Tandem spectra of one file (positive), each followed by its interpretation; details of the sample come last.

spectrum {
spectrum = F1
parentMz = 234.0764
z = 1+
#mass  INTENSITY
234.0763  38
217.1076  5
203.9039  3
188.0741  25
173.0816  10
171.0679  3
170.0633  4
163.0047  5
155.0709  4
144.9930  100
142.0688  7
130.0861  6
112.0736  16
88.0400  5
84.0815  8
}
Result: [M+Na]+ of C7H17NO4S; best candidate, uncertain: C[N+](C)(CCO)CCCS(=O)(=O)[O-]. Observed at 6.4 min. Collision energy 35.
Possible structures for C7H17NO4S [M+Na]+ (probability): 55% C[N+](C)(CCO)CCCS(=O)(=O)[O-] | 45% something else
Peak assignments: 234.0763 C7H17NNaO4S+ (precursor) | 144.9930 C3H6NaO3S+ loss of C4H11NO | 142.0688 C7H12NS+ loss of H5NaO4 | 130.0861 C6H12NO2+ | 112.0736 C4H11NNaO+ | 88.0400 C3H6NO2+ | 84.0815 C5H10N+

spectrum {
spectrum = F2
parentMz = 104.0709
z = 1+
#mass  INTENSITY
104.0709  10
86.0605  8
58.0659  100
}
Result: Likely 3-aminoisobutanoic acid, CC(CN)C(=O)O (C4H9NO2, [M+H]+). Observed at 6.5 min. Collision energy 35.
Possible structures for C4H9NO2 [M+H]+ (probability): 70% 3-aminoisobutanoic acid, CC(CN)C(=O)O | 30% something else
Peak assignments: 104.0709 C4H10NO2+ (precursor) | 86.0605 C4H8NO+ loss of H2O | 58.0659 C3H8N+ loss of CH2O2

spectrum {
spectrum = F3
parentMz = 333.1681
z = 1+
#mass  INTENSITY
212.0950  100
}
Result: Tentative formulas, best first: C13H26N4O4P+ (score 0.16, explains 86%). Observed at 6.6 min. Collision energy 35.

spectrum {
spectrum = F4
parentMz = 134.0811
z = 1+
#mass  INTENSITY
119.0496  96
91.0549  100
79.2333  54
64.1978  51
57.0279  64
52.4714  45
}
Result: Best ion formula, uncertain: C5H12NO3+. Much of the strong signal is not assigned to this ion. Observed at 6.8 min. Collision energy 35.

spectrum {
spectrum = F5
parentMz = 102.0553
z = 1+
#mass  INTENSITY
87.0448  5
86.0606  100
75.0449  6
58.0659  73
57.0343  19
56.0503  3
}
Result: Ion formula C4H8NO2+; adduct and structure open. Observed at 6.9 min. Collision energy 35.

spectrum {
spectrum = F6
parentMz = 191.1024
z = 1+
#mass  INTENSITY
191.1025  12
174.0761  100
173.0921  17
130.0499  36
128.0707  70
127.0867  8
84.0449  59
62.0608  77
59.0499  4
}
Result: [M+H]+ of C7H14N2O4; best candidate, uncertain: n5-(2-hydroxyethyl)-l-glutamine, NC(CCC(=O)NCCO)C(=O)O. Observed at 6.9 min. Collision energy 35.
Possible structures for C7H14N2O4 [M+H]+ (probability): 65% n5-(2-hydroxyethyl)-l-glutamine, NC(CCC(=O)NCCO)C(=O)O | 12% 2-amino-5-(2-aminoethoxy)-5-oxopentanoic acid, NCCOC(=O)CCC(N)C(=O)O | 23% something else
Peak assignments: 191.1025 C7H15N2O4+ (precursor) | 174.0761 C7H12NO4+ loss of NH3 | 173.0921 C7H13N2O3+ loss of H2O | 130.0499 C5H8NO3+ loss of C2H7NO | 128.0707 C6H10NO2+ loss of CH5NO2 | 127.0867 C6H11N2O+ loss of CH2O2 + H2O | 84.0449 C4H6NO+ | 62.0608 C2H8NO+

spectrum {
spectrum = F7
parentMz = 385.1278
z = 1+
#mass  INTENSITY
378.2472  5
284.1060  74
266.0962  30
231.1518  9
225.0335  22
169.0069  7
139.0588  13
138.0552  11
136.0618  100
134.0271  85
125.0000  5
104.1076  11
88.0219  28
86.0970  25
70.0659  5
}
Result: [M+H]+ of C14H20N6O5S; best candidate, uncertain: S-adenosylhomocysteine, Nc1ncnc2c1ncn2C1OC(CSCCC(N)C(=O)O)C(O)C1O. Class: 5'-deoxyribonucleosides. Observed at 6.9 min. Collision energy 40.
Possible structures for C14H20N6O5S [M+H]+ (probability): 60% S-adenosylhomocysteine, Nc1ncnc2c1ncn2C1OC(CSCCC(N)C(=O)O)C(O)C1O | 19% Nc1ccnc2c1nnn2C1OC(CSCCC(N)C(=O)O)C(O)C1O | 3% Nc1ncnc2c1N=NC2C1OC(CSCCC(N)C(=O)O)C(O)C1O | 18% something else
Peak assignments: 284.1060 C12H18N3O3S+ | 266.0962 C12H16N3O2S+ | 225.0335 C9H9N2O3S+ | 169.0069 C6H5N2O2S+ | 138.0552 C7H8NO2+ | 136.0618 C5H6N5+ | 134.0271 C4H8NO2S+ | 104.1076 C5H14NO+ | 88.0219 C3H6NS+ | 86.0970 C5H12N+ | 70.0659 C4H8N+

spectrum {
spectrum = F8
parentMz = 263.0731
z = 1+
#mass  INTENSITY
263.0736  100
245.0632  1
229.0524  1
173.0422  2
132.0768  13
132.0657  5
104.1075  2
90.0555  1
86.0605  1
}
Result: Best ion formula, uncertain: C8H16NaO8+. This scan alone may not settle the call. Observed at 7.0 min. Collision energy 35.

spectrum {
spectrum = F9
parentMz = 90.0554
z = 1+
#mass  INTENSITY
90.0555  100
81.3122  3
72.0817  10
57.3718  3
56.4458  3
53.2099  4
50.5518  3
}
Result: Ion formula C3H8NO2+; adduct and structure open. This scan alone may not settle the call. Observed at 7.1 min. Collision energy 35.

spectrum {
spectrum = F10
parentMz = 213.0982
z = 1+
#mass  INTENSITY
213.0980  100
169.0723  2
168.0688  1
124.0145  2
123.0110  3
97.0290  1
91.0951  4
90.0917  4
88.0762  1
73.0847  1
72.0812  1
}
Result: Ion formula C7H18NO4S+; adduct and structure open. The selected precursor is its M+1 isotope peak. Observed at 7.1 min. Collision energy 35.

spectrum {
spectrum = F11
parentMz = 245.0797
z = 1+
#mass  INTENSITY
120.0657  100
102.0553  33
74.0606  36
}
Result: Tentative formulas, best first: C6H17N2O6S+ (score 0.11, explains 92%). Low-mass fragments fit 120.0657 C4H10NO3+, 102.0553 C4H8NO2+, 74.0606 C3H8NO+. Observed at 7.1 min. Collision energy 35.

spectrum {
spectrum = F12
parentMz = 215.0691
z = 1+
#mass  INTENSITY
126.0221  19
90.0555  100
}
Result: Tentative formulas, best first: C5H15N2O5S+ (score 0.82, explains 100%). If right, neutral C5H14N2O5S, [M+H]+. Assuming C5H15N2O5S+: fragment formulas: 126.0221 C2H8NO3S+, 90.0555 C3H8NO2+. Observed at 7.2 min. Collision energy 35.

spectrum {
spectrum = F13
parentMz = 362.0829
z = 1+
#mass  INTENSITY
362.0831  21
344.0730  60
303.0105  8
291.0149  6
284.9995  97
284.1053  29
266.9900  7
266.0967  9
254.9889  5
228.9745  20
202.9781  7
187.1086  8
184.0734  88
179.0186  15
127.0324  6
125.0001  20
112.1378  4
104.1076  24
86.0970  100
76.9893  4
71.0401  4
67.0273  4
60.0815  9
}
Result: Tentative formulas, best first: C13H20N3O5S2+ (score 0.18, explains 88%). Mass differences fit H2O to 344.0730. Low-mass fragments fit 104.1076 C5H14NO+, 86.0970 C5H12N+, 60.0815 C3H10N+. Often a marker: 104.1076 (choline); isomers are possible. Observed at 7.2 min. Collision energy 35.

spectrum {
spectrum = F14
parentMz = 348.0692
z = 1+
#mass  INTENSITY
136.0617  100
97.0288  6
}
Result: Likely adenosine 5'-monophosphate, Nc1ncnc2c1ncn2C1OC(COP(=O)(O)O)C(O)C1O (C10H14N5O7P, [M+H]+). Observed at 7.2 min. Collision energy 35.
Possible structures for C10H14N5O7P [M+H]+ (probability): 78% adenosine 5'-monophosphate, Nc1ncnc2c1ncn2C1OC(COP(=O)(O)O)C(O)C1O | 4% 2'-Adenylic acid, Nc1ncnc2c1ncn2C1OC(CO)C(O)C1OP(=O)(O)O | 18% something else
Peak assignments: 136.0617 C5H6N5+ protonated adenine | 97.0288 C5H5O2+

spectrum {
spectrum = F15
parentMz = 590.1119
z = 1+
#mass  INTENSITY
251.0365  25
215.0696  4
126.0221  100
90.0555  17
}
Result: Tentative formulas, best first: C18H30N3O15P2+ (score 0.47, explains 100%). Low-mass fragments fit 90.0555 C3H8NO2+. Observed at 7.4 min. Collision energy 35.

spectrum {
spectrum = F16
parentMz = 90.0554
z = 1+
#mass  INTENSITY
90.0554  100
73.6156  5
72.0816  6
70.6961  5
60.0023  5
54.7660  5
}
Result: Ion formula C3H8NO2+; adduct and structure open. Possibly formed in the source. Observed at 7.4 min. Collision energy 35.

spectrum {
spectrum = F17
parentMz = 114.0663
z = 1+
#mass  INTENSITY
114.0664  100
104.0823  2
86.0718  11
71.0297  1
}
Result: [M+H]+ of C4H7N3O; best candidate, uncertain: Creatinine, CN1CC(=O)NC1=N. Observed at 7.6 min. Collision energy 35.
Possible structures (probability): 53% Creatinine, CN1CC(=O)NC1=N as [M+H]+ | 12% Creatine, CN(CC(=O)O)C(=N)N as [M+H-H2O]+ | 35% something else
Peak assignments: 114.0664 C4H8N3O+ (precursor) | 86.0718 C3H8N3+ loss of CO

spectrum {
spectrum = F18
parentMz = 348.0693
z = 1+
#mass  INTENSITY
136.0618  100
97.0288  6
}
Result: C10H15N5O7P+; most likely C10H14N5O7P as [M+H]+. No structure assigned. Observed at 7.6 min. Collision energy 35.
Possible structures for C10H14N5O7P [M+H]+ (probability): 44% adenosine 5'-monophosphate, Nc1ncnc2c1ncn2C1OC(COP(=O)(O)O)C(O)C1O | 8% 2'-Adenylic acid, Nc1ncnc2c1ncn2C1OC(CO)C(O)C1OP(=O)(O)O | 3% Alpha-adenosine monophosphate, Nc1ncnc2ncn(C3OC(COP(=O)(O)O)C(O)C3O)c12 | 45% something else
Peak assignments: 136.0618 C5H6N5+ | 97.0288 C5H5O2+

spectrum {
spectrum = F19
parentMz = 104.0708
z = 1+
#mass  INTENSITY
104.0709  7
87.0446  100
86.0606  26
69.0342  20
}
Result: Likely gamma-Aminobutyric acid, NCCCC(=O)O (C4H9NO2, [M+H]+). Observed at 7.6 min. Collision energy 35.
Possible structures for C4H9NO2 [M+H]+ (probability): 75% gamma-Aminobutyric acid, NCCCC(=O)O | 25% something else
Peak assignments: 104.0709 C4H10NO2+ (precursor) | 87.0446 C4H7O2+ loss of NH3 | 86.0606 C4H8NO+ loss of H2O | 69.0342 C4H5O+ loss of H2O + NH3

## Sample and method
Sample origin: Mus musculus
Mass spectrometer: Thermo Q Exactive Orbitrap
Sample metadata: treatment: 13C-glucose infusion of dam for 3 hours; material: fetal brain; genotype: wild type dam; time: embryonic day 15; health: normal pregnancy (euglycemic)
Title: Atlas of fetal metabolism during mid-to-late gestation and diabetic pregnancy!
